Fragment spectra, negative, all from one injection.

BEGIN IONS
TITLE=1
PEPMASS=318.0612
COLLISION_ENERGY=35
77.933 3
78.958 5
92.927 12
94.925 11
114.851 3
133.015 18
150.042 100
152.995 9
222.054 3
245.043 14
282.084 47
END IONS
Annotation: [M+Cl]- of C10H13N5O5; a weak lead is Guanosine, Nc1nc2c(ncn2C2OC(CO)C(O)C2O)c(=O)[nH]1 or something close to it. It comes off at 4.8 min.
Assigned peaks: 78.958 CClO2- | 150.042 C5H4N5O- | 152.995 C4H6ClO4- | 282.084 C10H12N5O5- (loss of HCl)
Chance of each structure for C10H13N5O5 [M+Cl]-: Guanosine, Nc1nc2c(ncn2C2OC(CO)C(O)C2O)c(=O)[nH]1 (45%) | not listed (55%)

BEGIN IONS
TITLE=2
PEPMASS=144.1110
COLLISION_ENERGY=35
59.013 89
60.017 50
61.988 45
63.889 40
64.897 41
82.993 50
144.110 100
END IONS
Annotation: The ion is C8H15O2-. The selected precursor is its M+1 isotope peak. It comes off at 4.8 min.

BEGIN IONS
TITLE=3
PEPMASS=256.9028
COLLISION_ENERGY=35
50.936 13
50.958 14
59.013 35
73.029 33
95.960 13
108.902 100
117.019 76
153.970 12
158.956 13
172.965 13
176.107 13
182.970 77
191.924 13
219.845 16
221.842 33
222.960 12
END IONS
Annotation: Reads as inorganic or metal-containing ion. A better scan would help confirm this. The spectrum may be mixed. It comes off at 4.8 min.

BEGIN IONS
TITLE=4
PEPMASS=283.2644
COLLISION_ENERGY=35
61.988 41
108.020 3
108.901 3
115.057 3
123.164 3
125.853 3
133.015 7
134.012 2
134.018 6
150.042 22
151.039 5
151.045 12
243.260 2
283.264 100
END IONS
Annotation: Tentative composition C18H35O2-. It comes off at 4.8 min.

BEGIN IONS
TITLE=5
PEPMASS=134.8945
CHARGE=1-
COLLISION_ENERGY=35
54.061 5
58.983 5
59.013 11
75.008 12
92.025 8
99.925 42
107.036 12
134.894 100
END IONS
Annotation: No confident match or formula. It comes off at 4.8 min.

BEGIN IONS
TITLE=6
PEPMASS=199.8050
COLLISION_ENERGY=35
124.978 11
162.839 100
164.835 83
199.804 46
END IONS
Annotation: Reads as inorganic or metal-containing ion. A better scan would help confirm this. It comes off at 4.8 min.

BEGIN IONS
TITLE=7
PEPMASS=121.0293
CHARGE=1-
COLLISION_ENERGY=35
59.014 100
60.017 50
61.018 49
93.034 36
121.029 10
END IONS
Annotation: Ion C7H5O2-, likely [M-H]- of C7H6O2; structure open. It comes off at 4.8 min.

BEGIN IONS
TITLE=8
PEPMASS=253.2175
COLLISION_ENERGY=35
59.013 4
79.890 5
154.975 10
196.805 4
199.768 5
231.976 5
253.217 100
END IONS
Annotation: Tentative composition C16H29O2-. It comes off at 4.8 min.

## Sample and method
Organism or sample type: Vibrio cholerae
Mass spectrometer: Thermo Fusion Orbitrap
Material: bacterial cells
Method: hilic neg
Strain: N16961 background
Run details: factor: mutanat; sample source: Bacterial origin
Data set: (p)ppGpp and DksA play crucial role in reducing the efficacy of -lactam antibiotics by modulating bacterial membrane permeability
